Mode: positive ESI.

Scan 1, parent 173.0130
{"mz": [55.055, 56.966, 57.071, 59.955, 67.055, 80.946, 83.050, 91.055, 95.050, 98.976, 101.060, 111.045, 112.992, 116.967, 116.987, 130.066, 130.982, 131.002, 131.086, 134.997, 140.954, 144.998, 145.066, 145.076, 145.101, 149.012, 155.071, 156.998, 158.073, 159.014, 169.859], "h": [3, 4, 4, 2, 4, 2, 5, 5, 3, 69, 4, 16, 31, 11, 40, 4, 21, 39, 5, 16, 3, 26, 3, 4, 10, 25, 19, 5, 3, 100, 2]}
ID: Likely calcium adduct ion: CaC5H9O4+. Estimated probability 0.53. Eluted at 11.8 min.

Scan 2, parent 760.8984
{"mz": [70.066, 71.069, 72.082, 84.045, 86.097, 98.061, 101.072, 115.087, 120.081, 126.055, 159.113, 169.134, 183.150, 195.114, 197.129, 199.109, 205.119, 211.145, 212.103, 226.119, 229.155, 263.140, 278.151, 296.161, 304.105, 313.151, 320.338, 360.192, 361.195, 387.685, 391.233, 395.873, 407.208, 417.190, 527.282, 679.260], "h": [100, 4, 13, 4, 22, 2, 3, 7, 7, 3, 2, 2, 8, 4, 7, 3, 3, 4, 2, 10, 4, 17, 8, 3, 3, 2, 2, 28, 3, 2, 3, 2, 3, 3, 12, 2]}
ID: Low-mass fragments fit 120.081 C8H10N+, 115.087 C5H11N2O+, 86.097 C5H12N+. Eluted at 11.8 min.

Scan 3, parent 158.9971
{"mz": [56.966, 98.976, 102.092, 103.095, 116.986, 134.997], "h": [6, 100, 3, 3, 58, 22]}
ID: Reads as inorganic or metal-containing ion. Estimated probability 0.80. Eluted at 11.8 min.

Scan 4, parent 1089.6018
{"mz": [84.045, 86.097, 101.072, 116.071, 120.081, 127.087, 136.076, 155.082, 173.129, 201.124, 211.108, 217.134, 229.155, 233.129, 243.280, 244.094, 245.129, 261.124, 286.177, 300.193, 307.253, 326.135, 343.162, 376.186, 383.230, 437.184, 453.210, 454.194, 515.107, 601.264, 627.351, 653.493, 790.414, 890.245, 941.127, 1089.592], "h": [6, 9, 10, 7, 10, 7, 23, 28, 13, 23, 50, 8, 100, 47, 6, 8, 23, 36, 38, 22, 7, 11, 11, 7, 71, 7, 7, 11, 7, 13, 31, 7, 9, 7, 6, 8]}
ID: Peaks explained: 229.155 C11H21N2O3+, 211.108 C10H15N2O3+. [M+H]+ of C55H80N10O13; a weak lead is CCC(C)C(NC(=O)C1CCCN1C(=O)CNC(=O)C1CCCN1C(=O)C(Cc1ccccc1)NC(=O)C1CCCN1C(=O)C(Cc1ccc(O)cc1)NC(=O)C(NC(=O)C(CC(C)C)NC(=O)C(N)CO)C(C)C)C(=O)O or something close to it. Estimated probability 0.51. Eluted at 11.9 min.

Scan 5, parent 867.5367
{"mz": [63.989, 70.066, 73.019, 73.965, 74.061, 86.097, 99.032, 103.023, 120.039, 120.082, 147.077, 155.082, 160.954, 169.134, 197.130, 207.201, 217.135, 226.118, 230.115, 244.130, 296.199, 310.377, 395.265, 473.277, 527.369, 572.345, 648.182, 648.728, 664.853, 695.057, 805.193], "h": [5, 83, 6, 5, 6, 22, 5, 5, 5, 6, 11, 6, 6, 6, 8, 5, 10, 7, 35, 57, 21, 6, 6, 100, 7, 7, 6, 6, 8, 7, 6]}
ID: Likely formula C45H70N8O9 ([M+H]+, ion C45H71N8O9+). A better scan would help confirm this. Estimated probability 0.79. Eluted at 11.9 min.

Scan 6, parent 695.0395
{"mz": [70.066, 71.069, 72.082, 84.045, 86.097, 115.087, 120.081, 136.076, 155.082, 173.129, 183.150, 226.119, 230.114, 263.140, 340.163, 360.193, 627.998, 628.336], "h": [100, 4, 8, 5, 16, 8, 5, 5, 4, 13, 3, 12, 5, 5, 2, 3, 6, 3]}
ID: Low-mass fragments fit 173.129 C8H17N2O2+, 115.087 C5H11N2O+, 86.097 C5H12N+. Eluted at 11.9 min.

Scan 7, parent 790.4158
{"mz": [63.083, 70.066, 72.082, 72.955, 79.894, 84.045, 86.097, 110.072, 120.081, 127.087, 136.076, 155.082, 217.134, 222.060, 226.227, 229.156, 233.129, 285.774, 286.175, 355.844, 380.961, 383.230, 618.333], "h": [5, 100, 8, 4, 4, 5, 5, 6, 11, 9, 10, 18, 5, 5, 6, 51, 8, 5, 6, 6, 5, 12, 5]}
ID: Fragments: 229.156 C11H21N2O3+, 155.082 C7H11N2O2+, 136.076 C8H10NO+, 127.087 C6H11N2O+, 120.081 C8H10N+, 70.066 C4H8N+. [M+H]+ of C41H55N7O9; a weak lead is CCC(C)C(NC(=O)C1CCCN1C(=O)CNC(=O)C1CCCN1C(=O)C(Cc1ccccc1)NC(=O)C1CCCN1C(=O)C(N)Cc1ccc(O)cc1)C(=O)O or something close to it. Estimated probability 0.67. Eluted at 11.9 min.
Candidates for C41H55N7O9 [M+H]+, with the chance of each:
  CCC(C)C(NC(=O)C1CCCN1C(=O)CNC(=O)C1CCCN1C(=O)C(Cc1ccccc1)NC(=O)C1CCCN1C(=O)C(N)Cc1ccc(O)cc1)C(=O)O (67%)
  CC(C)CC(NC(=O)C1CCCN1C(=O)CNC(=O)C1CCCN1C(=O)C(Cc1ccccc1)NC(=O)C1CCCN1C(=O)C(N)Cc1ccc(O)cc1)C(=O)O (in silico) (3%)
  not listed (30%)

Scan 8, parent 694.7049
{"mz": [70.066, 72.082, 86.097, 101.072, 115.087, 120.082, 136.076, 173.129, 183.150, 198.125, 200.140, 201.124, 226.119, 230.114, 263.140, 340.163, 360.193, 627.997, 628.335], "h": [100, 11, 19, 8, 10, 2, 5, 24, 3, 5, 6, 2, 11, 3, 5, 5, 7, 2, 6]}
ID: Low-mass fragments fit 173.129 C8H17N2O2+, 115.087 C5H11N2O+, 86.097 C5H12N+. Eluted at 11.9 min.

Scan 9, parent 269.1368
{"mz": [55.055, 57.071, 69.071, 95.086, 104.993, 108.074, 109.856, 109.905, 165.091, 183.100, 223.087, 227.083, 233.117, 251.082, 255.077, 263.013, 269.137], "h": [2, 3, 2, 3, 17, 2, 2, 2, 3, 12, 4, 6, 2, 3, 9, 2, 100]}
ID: Best ion formula, uncertain: C12H22NaO5+. The call may need more than this one scan. Eluted at 11.9 min.

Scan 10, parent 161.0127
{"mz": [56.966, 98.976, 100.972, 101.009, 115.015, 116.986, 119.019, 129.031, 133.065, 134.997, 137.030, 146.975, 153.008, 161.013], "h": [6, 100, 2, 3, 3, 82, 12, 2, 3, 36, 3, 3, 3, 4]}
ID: Likely magnesium adduct ion: MgC4H9O3S+. Estimated probability 0.77. Eluted at 11.9 min.

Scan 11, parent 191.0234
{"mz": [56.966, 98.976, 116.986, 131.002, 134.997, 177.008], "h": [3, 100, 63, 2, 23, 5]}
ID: Likely calcium adduct ion: CaC5H11O5+. Estimated probability 0.88. Eluted at 11.9 min.

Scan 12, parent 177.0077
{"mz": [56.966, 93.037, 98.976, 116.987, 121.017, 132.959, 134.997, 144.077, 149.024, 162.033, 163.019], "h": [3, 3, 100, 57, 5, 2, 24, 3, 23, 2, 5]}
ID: Likely calcium adduct ion: CaC4H9O5+. Estimated probability 0.91. Eluted at 11.9 min.

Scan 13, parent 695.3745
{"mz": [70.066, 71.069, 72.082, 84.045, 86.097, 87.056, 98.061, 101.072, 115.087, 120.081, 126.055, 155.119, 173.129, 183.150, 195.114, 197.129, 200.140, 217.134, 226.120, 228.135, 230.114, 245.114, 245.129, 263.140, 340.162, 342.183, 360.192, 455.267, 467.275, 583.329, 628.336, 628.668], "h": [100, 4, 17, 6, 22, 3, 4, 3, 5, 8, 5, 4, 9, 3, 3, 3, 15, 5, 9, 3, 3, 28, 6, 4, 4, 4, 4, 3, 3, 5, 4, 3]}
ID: Low-mass fragments fit 173.129 C8H17N2O2+, 120.081 C8H10N+, 86.097 C5H12N+. Eluted at 11.9 min.

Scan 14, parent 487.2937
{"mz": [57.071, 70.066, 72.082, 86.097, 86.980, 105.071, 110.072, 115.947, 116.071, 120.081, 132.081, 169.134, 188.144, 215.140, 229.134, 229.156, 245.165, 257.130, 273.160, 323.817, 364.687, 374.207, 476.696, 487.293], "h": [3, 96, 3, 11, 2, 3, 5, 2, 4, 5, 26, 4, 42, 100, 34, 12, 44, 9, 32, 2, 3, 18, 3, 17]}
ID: Likely formula C26H38N4O5 ([M+H]+, ion C26H39N4O5+). A better scan would help confirm this. Estimated probability 0.73. Eluted at 11.9 min.

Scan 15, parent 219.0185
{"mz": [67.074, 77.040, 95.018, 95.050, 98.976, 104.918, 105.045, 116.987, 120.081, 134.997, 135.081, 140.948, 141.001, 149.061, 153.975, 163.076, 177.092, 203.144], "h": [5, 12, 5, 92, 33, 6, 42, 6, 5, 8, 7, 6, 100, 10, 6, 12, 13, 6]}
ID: Low-mass fragments fit 105.045 C6H5N2+. Eluted at 12.0 min.

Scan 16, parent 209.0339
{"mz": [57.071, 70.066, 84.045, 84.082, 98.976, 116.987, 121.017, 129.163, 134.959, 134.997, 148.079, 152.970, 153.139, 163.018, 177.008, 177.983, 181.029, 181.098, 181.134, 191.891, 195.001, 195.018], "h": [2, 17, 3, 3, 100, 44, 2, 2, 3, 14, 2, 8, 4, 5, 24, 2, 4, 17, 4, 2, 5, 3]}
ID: Likely calcium adduct ion: CaC5H13O6+. Estimated probability 0.86. Eluted at 12.0 min.

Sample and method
Source: Pseudomonas monteilii
Instrument: Q Exactive
Study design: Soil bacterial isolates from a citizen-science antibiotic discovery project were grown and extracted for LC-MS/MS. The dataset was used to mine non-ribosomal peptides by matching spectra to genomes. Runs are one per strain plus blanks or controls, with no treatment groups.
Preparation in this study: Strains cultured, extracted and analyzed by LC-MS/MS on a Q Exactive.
Strain: AAU-SR45B
Study: Tiny Earth JGI strains Batch 1
Repository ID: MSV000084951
